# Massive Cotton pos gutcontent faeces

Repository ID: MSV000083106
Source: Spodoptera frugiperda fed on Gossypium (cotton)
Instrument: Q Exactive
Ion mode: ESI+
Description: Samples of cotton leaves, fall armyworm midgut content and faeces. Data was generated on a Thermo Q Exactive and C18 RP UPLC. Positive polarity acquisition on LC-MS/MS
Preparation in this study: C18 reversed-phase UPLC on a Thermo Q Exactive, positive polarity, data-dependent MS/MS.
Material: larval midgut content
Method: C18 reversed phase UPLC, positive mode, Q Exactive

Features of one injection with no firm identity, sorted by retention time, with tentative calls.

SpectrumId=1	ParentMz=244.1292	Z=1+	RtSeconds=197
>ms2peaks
59.0611,11 [C2H7N2+]
70.0659,20 [C4H8N+]
74.0609,4
83.0610,15 [C4H7N2+]
84.0450,19 [C4H6NO+]
112.0508,5 [C4H6N3O+]
114.0556,3
116.0710,49 [C5H10NO2+]
127.0869,10 [C6H11N2O+]
129.0660,7 [C5H9N2O2+]
155.0818,7 [C7H11N2O2+]
180.1138,3
181.0972,10 [C9H13N2O2+]
202.8949,3
203.0528,3
209.0920,11 [C10H13N2O3+]
211.0828,5
212.0869,39
220.9061,4
226.1187,100 [C10H16N3O3+]
227.1027,87 [C10H15N2O4+]
244.1295,11 [C10H18N3O4+ (precursor)]
ID: [M+H]+ of C10H17N3O4; a weak lead is glutaminylproline, NC(=O)CCC(N)C(=O)N1CCCC1C(=O)O or something close to it. Likely class: Carboxylic acids and derivatives.
Possible structures for C10H17N3O4 [M+H]+ (probability): glutaminylproline, NC(=O)CCC(N)C(=O)N1CCCC1C(=O)O (0.58); not listed (0.42)

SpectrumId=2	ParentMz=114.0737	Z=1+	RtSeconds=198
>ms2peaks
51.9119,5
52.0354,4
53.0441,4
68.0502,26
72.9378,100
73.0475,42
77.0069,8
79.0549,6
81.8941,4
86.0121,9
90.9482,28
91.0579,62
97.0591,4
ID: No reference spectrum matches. No confident formula.

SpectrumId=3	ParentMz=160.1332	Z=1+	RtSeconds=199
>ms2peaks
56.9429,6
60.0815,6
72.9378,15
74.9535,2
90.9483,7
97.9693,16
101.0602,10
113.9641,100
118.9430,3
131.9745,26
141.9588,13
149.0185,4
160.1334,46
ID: The ion is C8H18NO2+. A better scan would help confirm this. Some main peaks are unassigned, so the spectrum may be mixed.

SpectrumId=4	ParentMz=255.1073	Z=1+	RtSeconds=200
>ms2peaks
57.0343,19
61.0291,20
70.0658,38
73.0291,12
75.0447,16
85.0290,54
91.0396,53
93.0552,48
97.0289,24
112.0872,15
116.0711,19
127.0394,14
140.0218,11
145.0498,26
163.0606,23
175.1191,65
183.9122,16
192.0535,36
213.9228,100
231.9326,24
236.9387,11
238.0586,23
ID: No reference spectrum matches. No confident formula. Precursor loses C6H10O5 to 93.0552, C6H12O6 to 75.0447. By mass alone: 127.0394 C6H7O3+, 116.0711 C5H10NO2+, 112.0872 C5H10N3+, 97.0289 C5H5O2+, 93.0552 C3H9O3+, 91.0396 C3H7O3+, 85.0290 C4H5O2+, 75.0447 C3H7O2+, 73.0291 C3H5O2+, 70.0658 C4H8N+, 61.0291 C2H5O2+, 57.0343 C3H5O+.

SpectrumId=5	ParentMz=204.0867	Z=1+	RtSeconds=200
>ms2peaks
60.0815,10 [C3H10N+]
70.0658,7 [C4H8N+]
84.0451,11 [C4H6NO+]
85.0291,61 [C4H5O2+]
86.0969,7 [C5H12N+]
97.0288,8 [C5H5O2+]
98.0606,6 [C5H8NO+]
104.1073,7 [C5H14NO+]
113.9642,7
116.0709,9 [C5H10NO2+]
117.0744,12
126.0552,30 [C6H8NO2+]
138.0551,100 [C7H8NO2+]
143.0189,7
144.0657,28 [C6H10NO3+]
145.0496,13 [C6H9O4+]
158.0394,8
168.0658,18 [C8H10NO3+]
184.0738,13
186.0762,9 [C8H12NO4+]
195.0580,9
204.0865,8 [C8H14NO5+ (precursor)]
ID: [M+H-H2O]+ of C8H15NO6; best candidate, uncertain: N-acetylglucosamine, CC(=O)NC1C(O)OC(CO)C(O)C1O. Likely class: Organooxygen compounds.
Possible structures (probability): N-acetylglucosamine, CC(=O)NC1C(O)OC(CO)C(O)C1O as [M+H-H2O]+ (0.55); N-Acetyl-glucopyranosylamine, CC(=O)NC1OC(CO)C(O)C(O)C1O as [M+H-H2O]+ (0.09); CC1=NC2C(O1)OC(CO)C(O)C2O as [M+H]+ (0.03); not listed (0.33)

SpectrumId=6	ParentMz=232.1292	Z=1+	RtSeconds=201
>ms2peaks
70.0658,5 [C4H8N+]
72.0815,16 [C4H10N+]
87.0559,36 [C3H7N2O+]
100.0510,5 [C3H6N3O+]
116.0710,5 [C5H10NO2+]
118.0866,12 [C5H12NO2+]
127.0869,33 [C6H11N2O+]
141.1025,6 [C7H13N2O+]
152.0708,81 [C8H10NO2+]
155.0816,5 [C7H11N2O2+]
158.0925,5 [C6H12N3O2+]
169.0973,8 [C8H13N2O2+]
173.0923,58 [C7H13N2O3+]
175.1195,5
184.0736,5
186.1238,24 [C8H16N3O2+]
198.0762,100
200.0441,5
213.9231,7
214.0715,7
215.1030,46 [C9H15N2O4+]
232.1289,10 [C9H18N3O4+ (precursor)]
ID: Likely formula C9H17N3O4 ([M+H]+, ion C9H18N3O4+). Likely class: Carboxylic acids and derivatives.
Possible structures for C9H17N3O4 [M+H]+ (probability): Asn-Val, CC(C)C(NC(=O)C(N)CC(N)=O)C(=O)O (0.32); not listed (0.68)

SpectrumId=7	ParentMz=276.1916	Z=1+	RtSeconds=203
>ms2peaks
85.0767,3
104.1073,5 [C5H14NO+]
118.0866,100 [C5H12NO2+]
144.9583,3
159.1130,29 [C7H15N2O2+]
169.9663,5
171.0765,3
173.1283,4 [C8H17N2O2+]
173.9614,7
186.9690,6
199.9768,2
ID: Ion formula probably C12H26N3O4+.

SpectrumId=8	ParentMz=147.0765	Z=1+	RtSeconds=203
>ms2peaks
60.0451,32 [C2H6NO+]
83.0409,3
84.0450,97 [C4H6NO+]
88.0397,10 [C3H6NO2+]
97.0289,5
101.0172,10
101.0713,11 [C4H9N2O+]
102.0552,4
106.0502,12 [C3H8NO3+]
112.9759,3
123.9646,5
124.0150,15
129.0664,4 [C5H9N2O2+]
130.0502,100 [C5H8NO3+]
141.9272,3
147.0765,53 [C5H11N2O3+ (precursor)]
ID: [M+H]+ of C5H10N2O3, probably Glutamine, NC(=O)CCC(N)C(=O)O. Likely class: Carboxylic acids and derivatives.
Possible structures for C5H10N2O3 [M+H]+ (probability): Glutamine, NC(=O)CCC(N)C(=O)O (0.78); not listed (0.22)
